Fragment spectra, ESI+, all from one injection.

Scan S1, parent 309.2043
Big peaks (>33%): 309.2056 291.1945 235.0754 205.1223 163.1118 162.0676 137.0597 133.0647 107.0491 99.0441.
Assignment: Tentative composition C18H29O4+. This scan alone may not settle the call. RT = 236 s.
Peaks: 99.0441 = C5H7O2+; 107.0491 = C7H7O+; 133.0647 = C9H9O+ loss of C9H20O3; 137.0597 = C8H9O2+ loss of C10H20O2; 162.0676 = C10H10O2+•; 163.1118 = C11H15O+ loss of C7H14O3; 205.1223 = C13H17O2+ loss of C5H12O2; 291.1945 = C18H27O3+ loss of H2O; 309.2056 = precursor

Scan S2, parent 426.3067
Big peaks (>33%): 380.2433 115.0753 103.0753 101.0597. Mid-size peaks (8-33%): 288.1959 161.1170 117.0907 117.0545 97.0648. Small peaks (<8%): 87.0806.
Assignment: Tentative composition C20H44NO8+. This scan alone may not settle the call. RT = 228 s.
Peaks: 87.0806 = C5H11O+; 97.0648 = C6H9O+; 101.0597 = C5H9O2+; 103.0753 = C5H11O2+; 115.0753 = C6H11O2+; 117.0545 = C5H9O3+; 117.0907 = C6H13O2+; 161.1170 = C8H17O3+

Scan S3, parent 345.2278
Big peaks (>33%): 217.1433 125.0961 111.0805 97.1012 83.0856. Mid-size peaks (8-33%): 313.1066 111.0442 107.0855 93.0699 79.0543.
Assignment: Tentative composition C18H33O6+. RT = 224 s.
Peaks: 79.0543 = C6H7+; 83.0856 = C6H11+; 93.0699 = C7H9+; 97.1012 = C7H13+; 107.0855 = C8H11+; 111.0442 = C6H7O2+; 111.0805 = C7H11O+; 217.1433 = C11H21O4+ loss of C7H12O2

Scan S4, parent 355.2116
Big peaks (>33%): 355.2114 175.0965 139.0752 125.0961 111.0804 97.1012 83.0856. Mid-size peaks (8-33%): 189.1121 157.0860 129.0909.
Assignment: Tentative composition C19H31O6+. RT = 235 s.
Peaks: 83.0856 = C6H11+; 97.1012 = C7H13+; 111.0804 = C7H11O+; 129.0909 = C7H13O2+; 139.0752 = C8H11O2+; 157.0860 = C8H13O3+ loss of C11H18O3; 175.0965 = C8H15O4+ loss of C11H16O2; 189.1121 = C9H17O4+ loss of C10H14O2; 355.2114 = precursor

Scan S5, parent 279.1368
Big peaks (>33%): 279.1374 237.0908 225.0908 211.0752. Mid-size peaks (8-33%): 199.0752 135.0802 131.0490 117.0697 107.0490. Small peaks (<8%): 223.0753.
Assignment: Ion C19H19O2+, likely [M+H]+ of C19H18O2; structure open. RT = 206 s.
Peaks: 107.0490 = C7H7O+ loss of C12H12O; 117.0697 = C9H9+ loss of C10H10O2; 131.0490 = C9H7O+ loss of C10H12O; 199.0752 = C13H11O2+ loss of C6H8; 211.0752 = C14H11O2+ loss of C5H8; 223.0753 = C15H11O2+ loss of C4H8; 225.0908 = C15H13O2+ loss of C4H6; 237.0908 = C16H13O2+ loss of C3H6; 279.1374 = precursor
Candidates, with the chance of each: Oc1ccc2cc1Oc1ccc(cc1)CCC=CC=CC2 as [M+H]+ 0.26; Oc1ccc2cc1Oc1ccc(cc1)CCC=CC(O)CC2 as [M+H-H2O]+ 0.04; not listed 0.70

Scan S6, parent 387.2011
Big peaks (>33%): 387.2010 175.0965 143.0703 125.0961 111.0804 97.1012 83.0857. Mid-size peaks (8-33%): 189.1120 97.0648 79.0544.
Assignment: Ion C19H31O8+, likely [M+H]+ of C19H30O8; structure open. RT = 231 s.
Peaks: 79.0544 = C6H7+; 83.0857 = C6H11+; 97.0648 = C6H9O+; 97.1012 = C7H13+; 111.0804 = C7H11O+; 143.0703 = C7H11O3+; 175.0965 = C8H15O4+; 189.1120 = C9H17O4+ loss of C10H14O4; 387.2010 = precursor

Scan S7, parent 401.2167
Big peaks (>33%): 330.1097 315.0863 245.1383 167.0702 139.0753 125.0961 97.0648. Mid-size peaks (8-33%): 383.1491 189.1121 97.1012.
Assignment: Tentative composition C20H33O8+. This spectrum alone may not be enough to confirm it. RT = 217 s.
Peaks: 97.0648 = C6H9O+; 97.1012 = C7H13+; 139.0753 = C8H11O2+; 167.0702 = C9H11O3+; 189.1121 = C9H17O4+; 245.1383 = C12H21O5+ loss of C8H12O3

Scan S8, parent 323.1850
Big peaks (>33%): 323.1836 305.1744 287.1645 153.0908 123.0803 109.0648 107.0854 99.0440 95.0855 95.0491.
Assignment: The ion is C18H27O5+. This scan alone may not settle the call. RT = 218 s.
Peaks: 95.0491 = C6H7O+; 95.0855 = C7H11+; 99.0440 = C5H7O2+; 107.0854 = C8H11+; 109.0648 = C7H9O+; 123.0803 = C8H11O+; 153.0908 = C9H13O2+ loss of C9H14O3; 287.1645 = C18H23O3+ loss of 2 H2O; 305.1744 = C18H25O4+ loss of H2O; 323.1836 = precursor

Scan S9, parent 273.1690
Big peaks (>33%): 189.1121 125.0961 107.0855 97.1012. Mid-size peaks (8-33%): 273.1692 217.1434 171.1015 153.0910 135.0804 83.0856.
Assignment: Ion C14H25O5+, likely [M+H]+ of C14H24O5; structure open. RT = 234 s.
Peaks: 83.0856 = C6H11+ loss of C8H14O5; 97.1012 = C7H13+ loss of C7H12O5; 107.0855 = C8H11+ loss of C6H14O5; 153.0910 = C9H13O2+ loss of C5H12O3; 171.1015 = C9H15O3+ loss of C5H10O2; 189.1121 = C9H17O4+ loss of C5H8O; 217.1434 = C11H21O4+ loss of C3H4O; 273.1692 = precursor

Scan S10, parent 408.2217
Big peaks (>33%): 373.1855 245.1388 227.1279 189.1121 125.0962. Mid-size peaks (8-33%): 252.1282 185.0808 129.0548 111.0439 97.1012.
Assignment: Tentative composition C18H34NO9+. RT = 223 s.
Peaks: 97.1012 = C7H13+; 111.0439 = C6H7O2+; 129.0548 = C6H9O3+; 185.0808 = C9H13O4+; 189.1121 = C9H17O4+; 227.1279 = C12H19O4+ loss of C6H15NO5; 245.1388 = C12H21O5+ loss of C6H13NO4; 373.1855 = C18H29O8+ loss of H2O + NH3

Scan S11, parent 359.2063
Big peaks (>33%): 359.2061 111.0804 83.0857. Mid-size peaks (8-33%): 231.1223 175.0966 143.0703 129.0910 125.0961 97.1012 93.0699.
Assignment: Ion C18H31O7+, likely [M+H]+ of C18H30O7; structure open. RT = 220 s.
Peaks: 83.0857 = C6H11+; 93.0699 = C7H9+; 97.1012 = C7H13+; 111.0804 = C7H11O+; 129.0910 = C7H13O2+; 143.0703 = C7H11O3+; 175.0966 = C8H15O4+ loss of C10H16O3; 231.1223 = C11H19O5+ loss of C7H12O2; 359.2061 = precursor
Candidates for C18H30O7 [M+H]+, with the chance of each: 9-[(8-carboxyoctanoyl)oxy]-9-oxononanoic acid, O=C(O)CCCCCCCC(=O)OC(=O)CCCCCCCC(=O)O 0.13; not listed 0.87

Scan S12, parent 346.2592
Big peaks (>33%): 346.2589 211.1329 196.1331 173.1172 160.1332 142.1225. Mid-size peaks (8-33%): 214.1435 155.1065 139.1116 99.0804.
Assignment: Ion C18H36NO5+, likely [M+H]+ of C18H35NO5; structure open. RT = 214 s.
Peaks: 99.0804 = C6H11O+; 139.1116 = C9H15O+; 142.1225 = C8H16NO+; 155.1065 = C9H15O2+ loss of C9H21NO3; 160.1332 = C8H18NO2+ loss of C10H18O3; 173.1172 = C9H17O3+ loss of C9H19NO2; 214.1435 = C11H20NO3+ loss of C7H16O2; 346.2589 = precursor

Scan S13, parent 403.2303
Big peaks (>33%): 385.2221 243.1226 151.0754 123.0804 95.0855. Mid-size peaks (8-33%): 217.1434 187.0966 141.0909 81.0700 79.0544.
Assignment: By mass alone: 141.0909 C8H13O2+, 123.0804 C8H11O+, 95.0855 C7H11+, 81.0700 C6H9+, 79.0544 C6H7+. RT = 235 s

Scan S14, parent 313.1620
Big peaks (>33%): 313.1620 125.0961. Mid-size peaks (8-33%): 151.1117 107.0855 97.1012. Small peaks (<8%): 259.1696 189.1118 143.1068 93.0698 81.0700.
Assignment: Tentative composition C14H26NaO6+. This spectrum alone may not be enough to confirm it. RT = 235 s.
Peaks: 81.0700 = C6H9+; 93.0698 = C7H9+; 97.1012 = C7H13+; 107.0855 = C8H11+; 143.1068 = C8H15O2+ loss of C6H11NaO4; 151.1117 = C10H15O+ loss of C4H11NaO5; 189.1118 = C9H17O4+ loss of C5H9NaO2; 313.1620 = precursor

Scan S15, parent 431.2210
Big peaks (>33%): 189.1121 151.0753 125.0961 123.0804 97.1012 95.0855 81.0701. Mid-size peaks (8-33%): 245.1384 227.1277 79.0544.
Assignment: Formula candidates: C28H31O4+ (score 0.70, explains 85%); C20H35N2O6S+ (score 0.18, explains 97%). Assuming C28H31O4+: peaks explained: 227.1277 C12H19O4+, 189.1121 C9H17O4+, 151.0753 C9H11O2+, 123.0804 C8H11O+, 97.1012 C7H13+, 95.0855 C7H11+, 81.0701 C6H9+, 79.0544 C6H7+. RT = 226 s

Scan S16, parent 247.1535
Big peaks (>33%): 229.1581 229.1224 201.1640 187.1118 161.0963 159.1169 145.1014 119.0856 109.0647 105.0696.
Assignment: Ion C12H23O5+, likely [M+H]+ of C12H22O5; structure open. This scan alone may not settle the call. RT = 229 s.
Peaks: 105.0696 = C8H9+ loss of C4H14O5; 109.0647 = C7H9O+ loss of C5H14O4; 119.0856 = C9H11+ loss of C3H12O5; 145.1014 = C11H13+ loss of CH10O5; 161.0963 = C11H13O+ loss of CH10O4

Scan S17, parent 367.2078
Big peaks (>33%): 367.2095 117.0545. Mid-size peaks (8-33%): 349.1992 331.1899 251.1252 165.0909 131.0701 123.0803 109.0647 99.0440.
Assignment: Ion C18H32NaO6+, likely [M+Na]+ of C18H32O6; structure open. This scan alone may not settle the call. RT = 206 s.
Peaks: 99.0440 = C5H7O2+; 109.0647 = C7H9O+; 117.0545 = C5H9O3+; 123.0803 = C8H11O+; 131.0701 = C6H11O3+; 165.0909 = C10H13O2+; 251.1252 = C12H20NaO4+ loss of C6H12O2; 349.1992 = C18H30NaO5+ loss of H2O; 367.2095 = precursor
Candidates for C18H32O6 [M+Na]+, with the chance of each: delta14-9-PhytoF, CCC(O)C=CC(O)C1CC(O)C(CCCCCCCC(=O)O)O1 0.05; delta10-13-PhytoF, CCC1OC(C(O)C=CC(O)CCCCCCCC(=O)O)CC1O 0.04; not listed 0.91

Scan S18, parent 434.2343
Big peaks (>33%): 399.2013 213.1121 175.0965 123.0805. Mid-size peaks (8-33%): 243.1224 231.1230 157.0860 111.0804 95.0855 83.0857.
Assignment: By mass alone: 157.0860 C8H13O3+, 123.0805 C8H11O+, 111.0804 C7H11O+, 95.0855 C7H11+, 83.0857 C6H11+. RT = 230 s

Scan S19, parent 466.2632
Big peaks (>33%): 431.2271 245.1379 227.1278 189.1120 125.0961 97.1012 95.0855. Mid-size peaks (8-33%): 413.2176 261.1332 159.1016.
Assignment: Tentative composition C21H40NO10+. RT = 234 s.
Peaks: 95.0855 = C7H11+; 97.1012 = C7H13+; 159.1016 = C8H15O3+; 189.1120 = C9H17O4+; 227.1278 = C12H19O4+; 245.1379 = C12H21O5+; 261.1332 = C12H21O6+; 413.2176 = C21H33O8+ loss of 2 H2O + NH3; 431.2271 = C21H35O9+ loss of H2O + NH3

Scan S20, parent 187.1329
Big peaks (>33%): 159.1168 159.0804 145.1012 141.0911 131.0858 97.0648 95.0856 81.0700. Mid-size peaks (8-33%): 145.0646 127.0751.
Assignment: Ion C10H19O3+, likely [M+H]+ of C10H18O3; structure open. RT = 215 s

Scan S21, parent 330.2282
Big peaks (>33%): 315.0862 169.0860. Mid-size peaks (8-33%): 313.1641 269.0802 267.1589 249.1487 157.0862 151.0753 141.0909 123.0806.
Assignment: Tentative composition C17H32NO5+. This scan alone may not settle the call. RT = 217 s.
Peaks: 123.0806 = C8H11O+; 141.0909 = C8H13O2+ loss of C9H19NO3; 151.0753 = C9H11O2+ loss of C8H21NO3; 157.0862 = C8H13O3+ loss of C9H19NO2; 169.0860 = C9H13O3+ loss of C8H19NO2; 249.1487 = C15H21O3+ loss of C2H11NO2; 267.1589 = C15H23O4+ loss of C2H9NO

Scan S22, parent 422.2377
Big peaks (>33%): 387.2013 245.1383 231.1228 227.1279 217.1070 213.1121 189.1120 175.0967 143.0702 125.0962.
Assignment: Tentative composition C19H36NO9+. RT = 230 s.
Peaks: 143.0702 = C7H11O3+; 175.0967 = C8H15O4+; 189.1120 = C9H17O4+; 213.1121 = C11H17O4+; 217.1070 = C10H17O5+; 227.1279 = C12H19O4+ loss of C7H17NO5; 231.1228 = C11H19O5+ loss of C8H17NO4; 245.1383 = C12H21O5+ loss of C7H15NO4; 387.2013 = C19H31O8+ loss of H2O + NH3

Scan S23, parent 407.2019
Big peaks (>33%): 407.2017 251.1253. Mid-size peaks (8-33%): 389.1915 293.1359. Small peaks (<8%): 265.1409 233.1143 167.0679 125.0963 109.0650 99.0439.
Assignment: Mass differences fit H2O to 389.1915. By mass alone: 109.0650 C7H9O+, 99.0439 C5H7O2+. RT = 222 s

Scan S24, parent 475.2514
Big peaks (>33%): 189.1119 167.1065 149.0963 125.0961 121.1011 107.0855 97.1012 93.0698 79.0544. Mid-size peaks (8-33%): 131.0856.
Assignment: Formula candidates: C23H39O10+ (score 0.28, explains 100%); C27H39O5S+ (score 0.14, explains 100%). By mass alone: 149.0963 C10H13O+, 131.0856 C10H11+, 121.1011 C9H13+, 107.0855 C8H11+, 97.1012 C7H13+, 93.0698 C7H9+, 79.0544 C6H7+. RT = 232 s

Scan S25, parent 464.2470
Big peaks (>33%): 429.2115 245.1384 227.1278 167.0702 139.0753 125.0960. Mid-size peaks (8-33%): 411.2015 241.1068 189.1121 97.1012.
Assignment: Tentative composition C21H38NO10+. RT = 227 s.
Peaks: 97.1012 = C7H13+; 139.0753 = C8H11O2+; 167.0702 = C9H11O3+; 189.1121 = C9H17O4+; 227.1278 = C12H19O4+; 241.1068 = C12H17O5+; 245.1384 = C12H21O5+; 411.2015 = C21H31O8+ loss of 2 H2O + NH3; 429.2115 = C21H33O9+ loss of H2O + NH3

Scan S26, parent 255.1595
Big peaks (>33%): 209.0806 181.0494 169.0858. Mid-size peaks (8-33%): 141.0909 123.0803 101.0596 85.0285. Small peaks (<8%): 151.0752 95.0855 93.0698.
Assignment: Ion C14H23O4+, likely [M+H]+ of C14H22O4; structure open. Some main peaks are unassigned, so the spectrum may be mixed. RT = 210 s

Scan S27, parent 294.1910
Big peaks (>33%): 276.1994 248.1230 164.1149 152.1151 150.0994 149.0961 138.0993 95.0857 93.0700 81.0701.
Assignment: Tentative composition C13H28NO6+. This scan alone may not settle the call. RT = 219 s

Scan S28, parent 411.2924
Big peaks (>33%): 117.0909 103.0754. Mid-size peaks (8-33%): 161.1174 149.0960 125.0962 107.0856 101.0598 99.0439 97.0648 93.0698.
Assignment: Formula candidates: C24H43O3S+ (score 0.53, explains 100%). Assuming C24H43O3S+: fragments: 161.1174 C8H17O3+, 149.0960 C10H13O+, 117.0909 C6H13O2+, 107.0856 C8H11+, 103.0754 C5H11O2+, 101.0598 C5H9O2+, 99.0439 C5H7O2+, 97.0648 C6H9O+, 93.0698 C7H9+. RT = 224 s

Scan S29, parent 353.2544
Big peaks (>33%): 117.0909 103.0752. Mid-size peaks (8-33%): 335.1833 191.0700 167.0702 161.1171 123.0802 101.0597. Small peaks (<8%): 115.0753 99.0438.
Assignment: Ion C17H37O7+, likely [M+H]+ of C17H36O7; structure open. RT = 204 s.
Peaks: 99.0438 = C5H7O2+; 101.0597 = C5H9O2+; 103.0752 = C5H11O2+; 115.0753 = C6H11O2+; 117.0909 = C6H13O2+; 123.0802 = C8H11O+; 161.1171 = C8H17O3+ loss of C9H20O4; 167.0702 = C9H11O3+ loss of C8H26O4
Candidates for C17H36O7 [M+H]+, with the chance of each: CC(O)COC(C)COC(C)COC(C)COC(C)COCCO (in silico) 0.06; CC(CO)OCC(C)OCC(C)OCC(C)OCC(C)OCCO (in silico) 0.06; not listed 0.88

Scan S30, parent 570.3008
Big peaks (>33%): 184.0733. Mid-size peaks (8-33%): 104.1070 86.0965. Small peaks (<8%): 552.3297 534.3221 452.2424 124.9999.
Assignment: Formula candidates: C25H49NO11P+ (score 0.08, explains 87%). By mass alone: 104.1070 C5H14NO+, 86.0965 C5H12N+. RT = 211 s

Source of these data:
Species named by the depositors: Homo sapiens
MS platform: Q Exactive
Study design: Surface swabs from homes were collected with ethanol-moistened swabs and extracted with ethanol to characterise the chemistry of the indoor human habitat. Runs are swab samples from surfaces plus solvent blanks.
Setting: house
Material: surface swab
Extract: ethanol
Study: Homechem LCMS data
